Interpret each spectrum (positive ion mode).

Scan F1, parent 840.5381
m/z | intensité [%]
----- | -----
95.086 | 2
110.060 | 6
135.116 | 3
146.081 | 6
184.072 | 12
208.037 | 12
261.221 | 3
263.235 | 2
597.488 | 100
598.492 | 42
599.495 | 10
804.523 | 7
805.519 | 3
Small ions: 146.081 C6H12NO3+, 110.060 C6H8NO+. No formula scored well. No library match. Elutes at 9.9 min.

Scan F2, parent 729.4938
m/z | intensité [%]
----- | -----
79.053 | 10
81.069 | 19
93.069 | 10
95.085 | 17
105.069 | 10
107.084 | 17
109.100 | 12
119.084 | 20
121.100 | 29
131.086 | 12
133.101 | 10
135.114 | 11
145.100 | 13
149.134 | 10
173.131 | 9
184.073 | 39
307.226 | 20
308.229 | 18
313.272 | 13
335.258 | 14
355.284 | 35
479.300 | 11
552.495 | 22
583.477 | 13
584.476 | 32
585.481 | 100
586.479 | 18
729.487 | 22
Small ions: 145.100 C11H13+, 133.101 C10H13+, 121.100 C9H13+, 109.100 C8H13+, 105.069 C8H9+, 95.085 C7H11+, 93.069 C7H9+, 81.069 C6H9+, 79.053 C6H7+. No formula scored well. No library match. Elutes at 9.8 min.

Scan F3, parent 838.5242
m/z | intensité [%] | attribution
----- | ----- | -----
86.060 | 3 | 
86.097 | 3 | 
121.100 | 3 | 
123.116 | 3 | 
133.103 | 4 | 
146.081 | 16 | C6H12NO3+
173.132 | 3 | 
175.147 | 3 | 
184.072 | 87 | C5H15NO4P+
185.077 | 8 | 
237.113 | 3 | 
261.217 | 3 | 
406.289 | 4 | 
427.230 | 3 | 
481.246 | 4 | 
595.471 | 100 | C39H63O4+
596.474 | 42 | 
597.478 | 6 | 
655.499 | 4 | 
673.459 | 4 | 
699.529 | 3 | 
776.485 | 4 | 
777.458 | 4 | 
778.538 | 13 | 
797.503 | 6 | 
822.542 | 4 | 
836.568 | 3 | 
838.535 | 5 | 
Ion formula probably C45H77NO11P+. Elutes at 9.5 min.

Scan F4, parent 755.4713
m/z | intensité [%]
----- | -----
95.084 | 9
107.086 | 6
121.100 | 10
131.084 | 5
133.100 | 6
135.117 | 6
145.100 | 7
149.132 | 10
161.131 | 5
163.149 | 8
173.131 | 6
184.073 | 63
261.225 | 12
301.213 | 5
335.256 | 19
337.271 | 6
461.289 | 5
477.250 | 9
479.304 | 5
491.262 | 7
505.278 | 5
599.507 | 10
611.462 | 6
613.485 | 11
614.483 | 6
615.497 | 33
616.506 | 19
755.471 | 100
Small ions: 173.131 C13H17+, 161.131 C12H17+, 149.132 C11H17+, 135.117 C10H15+, 133.100 C10H13+, 131.084 C10H11+. No formula scored well. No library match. Elutes at 9.6 min.

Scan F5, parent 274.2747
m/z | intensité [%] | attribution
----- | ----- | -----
88.075 | 10 | C4H10NO+ (loss of C12H26O)
230.138 | 11 | 
230.245 | 5 | 
254.248 | 5 | 
256.264 | 22 | C16H34NO+ (loss of H2O)
274.274 | 100 | precursor
Ion formula C16H36NO2+; adduct and structure open. Elutes at 12.0 min.
Ranked candidates: 30% Palmitic acid, CCCCCCCCCCCCCCCC(=O)O as [M+NH4]+ | 8% Lauryldiethanolamine, CCCCCCCCCCCCN(CCO)CCO as [M+H]+ | 62% something else

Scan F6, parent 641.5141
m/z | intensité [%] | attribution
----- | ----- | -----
95.085 | 16 | C7H11+
109.100 | 13 | 
121.100 | 12 | C9H13+
123.117 | 11 | C9H15+
133.101 | 15 | C10H13+
135.116 | 15 | C10H15+
145.100 | 9 | C11H13+
147.115 | 17 | C11H15+
149.131 | 12 | C11H17+
161.132 | 10 | C12H17+
173.132 | 15 | C13H17+
175.147 | 8 | C13H19+
187.149 | 8 | 
259.205 | 11 | C18H27O+
261.220 | 15 | C18H29O+
283.263 | 34 | C18H35O2+
289.253 | 20 | 
311.295 | 24 | 
312.299 | 9 | 
335.259 | 17 | 
336.261 | 11 | 
337.275 | 14 | 
363.289 | 21 | C23H39O3+
364.291 | 9 | 
365.303 | 12 | C23H41O3+
623.505 | 18 | 
638.612 | 12 | 
641.514 | 100 | precursor
Ion formula probably C41H69O5+. Elutes at 10.0 min.

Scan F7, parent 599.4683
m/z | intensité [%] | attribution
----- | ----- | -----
95.086 | 19 | C7H11+
107.086 | 12 | 
109.101 | 17 | C8H13+
119.085 | 17 | C9H11+
121.100 | 26 | 
133.100 | 24 | C10H13+
135.116 | 25 | C10H15+
145.100 | 37 | C11H13+
147.115 | 13 | 
157.101 | 23 | C12H13+
159.118 | 18 | 
165.091 | 43 | C10H13O2+
171.117 | 11 | C13H15+
173.131 | 16 | 
175.147 | 18 | C13H19+
181.121 | 12 | C11H17O2+
185.132 | 15 | C14H17+
189.126 | 12 | C13H17O+
197.133 | 14 | 
203.144 | 19 | 
211.145 | 15 | 
221.154 | 100 | C14H21O2+
222.158 | 14 | 
259.205 | 13 | C18H27O+
287.196 | 14 | 
321.242 | 13 | C20H33O3+
335.258 | 18 | C21H35O3+
599.468 | 51 | precursor
Ion formula probably C38H63O5+. Elutes at 9.4 min.

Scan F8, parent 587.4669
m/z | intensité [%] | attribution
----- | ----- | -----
81.069 | 9 | C6H9+
95.085 | 22 | C7H11+
107.084 | 14 | C8H11+
109.100 | 14 | C8H13+
119.084 | 9 | 
121.101 | 18 | C9H13+
123.116 | 18 | C9H15+
133.101 | 11 | C10H13+
135.116 | 17 | C10H15+
147.116 | 14 | C11H15+
149.132 | 15 | C11H17+
161.131 | 11 | C12H17+
163.149 | 11 | 
173.133 | 14 | C13H17+
187.148 | 10 | C14H19+
215.179 | 10 | C16H23+
233.189 | 11 | C16H25O+
261.223 | 18 | 
307.228 | 10 | 
309.242 | 30 | C19H33O3+
310.247 | 10 | 
311.257 | 9 | C19H35O3+
335.259 | 35 | 
337.274 | 10 | C21H37O3+
495.422 | 10 | 
569.457 | 32 | C37H61O4+ (loss of H2O)
570.459 | 12 | 
587.468 | 100 | precursor
Ion formula C37H63O5+; adduct and structure open. Likely class: Glycerolipids. Elutes at 10.1 min.

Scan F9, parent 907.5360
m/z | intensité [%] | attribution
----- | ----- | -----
553.222 | 100 | 
554.224 | 39 | 
555.227 | 6 | 
597.212 | 8 | 
598.215 | 4 | C36H33NNaO6+
628.227 | 5 | 
629.238 | 48 | 
630.239 | 15 | 
631.240 | 3 | 
907.536 | 32 | precursor
Ion formula probably C55H72N4NaO6+. Elutes at 13.0 min.
Ranked candidates for C55H72N4O6 [M+Na]+: 13% Pheophytin-b, C=Cc1c(C)c2cc3nc(c4c5[nH]c(cc6nc(cc1[nH]2)C(C=O)=C6CC)c(C)c5C(=O)C4C(=O)OC)C(CCC(=O)OCC=C(C)CCCC(C)CCCC(C)CCCC(C)C)C3C | 87% something else

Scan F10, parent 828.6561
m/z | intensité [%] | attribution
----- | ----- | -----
109.099 | 4 | 
137.096 | 2 | 
184.074 | 16 | 
233.223 | 2 | 
245.226 | 6 | C18H29+
250.252 | 3 | 
262.253 | 25 | C18H32N+
263.236 | 9 | C18H31O+
263.256 | 9 | 
280.264 | 42 | C18H34NO+
281.266 | 7 | 
298.274 | 21 | C18H36NO2+
316.287 | 5 | 
368.347 | 4 | 
410.362 | 8 | C25H48NO3+
411.367 | 3 | 
612.580 | 6 | 
613.580 | 2 | 
630.582 | 20 | C41H76NO3+ (loss of C6H14O7)
631.585 | 13 | C38H79O6+ (loss of C9H11NO4)
632.589 | 3 | 
648.594 | 100 | 
649.596 | 49 | 
650.596 | 13 | 
651.614 | 2 | 
666.603 | 55 | C41H80NO5+ (loss of C6H10O5)
667.606 | 26 | 
668.605 | 6 | 
Ion formula C47H90NO10+; adduct and structure open. Likely class: Sphingolipids. Elutes at 11.0 min.

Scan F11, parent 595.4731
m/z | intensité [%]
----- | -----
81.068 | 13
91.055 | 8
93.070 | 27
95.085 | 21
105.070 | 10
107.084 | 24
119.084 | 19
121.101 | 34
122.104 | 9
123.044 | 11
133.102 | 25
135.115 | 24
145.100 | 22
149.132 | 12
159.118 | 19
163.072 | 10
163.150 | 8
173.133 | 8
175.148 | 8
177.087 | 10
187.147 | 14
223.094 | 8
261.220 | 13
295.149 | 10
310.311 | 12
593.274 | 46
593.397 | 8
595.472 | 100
Ion formula C39H63O4+; adduct and structure open. Elutes at 10.9 min.

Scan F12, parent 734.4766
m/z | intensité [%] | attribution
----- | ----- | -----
95.085 | 3 | 
107.086 | 2 | 
109.100 | 2 | 
119.085 | 2 | 
121.100 | 5 | C9H13+
123.116 | 3 | 
133.103 | 2 | 
135.119 | 3 | 
145.101 | 2 | 
147.117 | 2 | 
149.133 | 2 | 
163.145 | 2 | 
184.074 | 8 | 
239.236 | 3 | 
261.220 | 5 | C18H29O+
304.261 | 3 | 
313.276 | 5 | 
314.276 | 2 | 
317.250 | 8 | 
318.252 | 2 | 
335.259 | 6 | 
553.488 | 2 | 
573.488 | 100 | 
574.490 | 44 | 
575.499 | 9 | C37H67O4+ (loss of C4H2NO4P)
593.457 | 19 | C39H61O4+ (loss of C2H8NO4P)
594.457 | 9 | 
730.980 | 3 | 
Ion formula probably C41H69NO8P+. Likely class: Glycerophospholipids. Elutes at 9.4 min.

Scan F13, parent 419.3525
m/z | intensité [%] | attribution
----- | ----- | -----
93.069 | 4 | 
107.084 | 3 | 
125.062 | 5 | 
146.984 | 4 | 
149.130 | 3 | 
153.054 | 100 | C8H9O3+
154.057 | 12 | 
166.991 | 4 | 
176.968 | 3 | 
177.023 | 3 | 
177.086 | 3 | 
184.074 | 6 | 
185.007 | 4 | 
191.066 | 3 | 
203.046 | 3 | 
217.008 | 3 | 
221.055 | 6 | 
245.004 | 3 | 
251.118 | 3 | 
311.024 | 4 | 
313.090 | 3 | 
321.142 | 20 | 
333.167 | 3 | 
359.204 | 4 | 
417.259 | 4 | 
419.353 | 11 | precursor
C27H47O3+; most likely C27H46O3 as [M+H]+. No structure assigned. A better scan would help confirm this. Elutes at 10.5 min.
Ranked candidates for C27H46O3 [M+H]+: 7% CCCCCCCCCCCCCCCCCCCCC1=CC(=O)C=C(OC)C1=O (in silico) | 3% COc1c(O)cc(O)cc1CCC(C)CCCC(C)CCCC(C)CCC=C(C)C | 90% something else

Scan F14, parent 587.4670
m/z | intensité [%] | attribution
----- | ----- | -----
95.085 | 23 | C7H11+
107.085 | 17 | C8H11+
109.100 | 11 | C8H13+
119.086 | 17 | C9H11+
121.101 | 15 | C9H13+
123.116 | 14 | C9H15+
133.100 | 23 | C10H13+
135.117 | 16 | C10H15+
145.101 | 18 | C11H13+
147.116 | 23 | C11H15+
149.132 | 16 | C11H17+
157.099 | 12 | 
159.117 | 23 | C12H15+
161.133 | 17 | 
171.116 | 10 | C13H15+
173.132 | 15 | C13H17+
175.149 | 17 | 
185.133 | 14 | 
187.149 | 15 | 
259.208 | 14 | 
261.222 | 22 | 
309.242 | 23 | C19H33O3+
335.257 | 38 | C21H35O3+
337.274 | 13 | C21H37O3+
495.418 | 14 | C34H55O2+ (loss of C3H8O3)
569.459 | 33 | 
570.466 | 12 | 
587.466 | 100 | precursor
Ion formula probably C37H63O5+. Elutes at 9.5 min.

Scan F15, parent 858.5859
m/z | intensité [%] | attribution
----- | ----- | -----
137.059 | 13 | C8H9O2+
179.108 | 9 | 
184.073 | 49 | C5H15NO4P+
231.177 | 8 | 
249.186 | 12 | 
263.116 | 11 | 
277.180 | 100 | C17H25O3+
278.185 | 25 | 
320.222 | 10 | C19H30NO3+
351.218 | 17 | C23H29NO2+•
423.381 | 20 | C27H51O3+
488.129 | 12 | 
490.142 | 9 | 
573.485 | 12 | C37H65O4+
699.557 | 87 | C44H75O6+ (loss of C2H10NO5P)
700.558 | 36 | 
701.565 | 10 | 
717.557 | 34 | C44H78O5P+ (loss of C2H7NO6)
718.578 | 21 | 
797.518 | 83 | C43H76NO10P+•
798.518 | 47 | 
799.529 | 16 | C43H78NO10P+•
825.383 | 10 | 
840.582 | 9 | 
841.573 | 10 | 
842.409 | 13 | 
856.596 | 10 | 
858.579 | 9 | precursor
Ion formula probably C46H85NO11P+. Elutes at 10.1 min.

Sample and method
Source given for the study: food metagenome
Mass spectrometer: maXis
Preparation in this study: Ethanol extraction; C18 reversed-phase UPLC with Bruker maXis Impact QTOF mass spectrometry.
Run details: extract: ethanol; method: C18 RP-UPLC, Bruker maXis Impact QTOF; material: food
Title: ONR - Human Diet - QTOF
Keywords: food
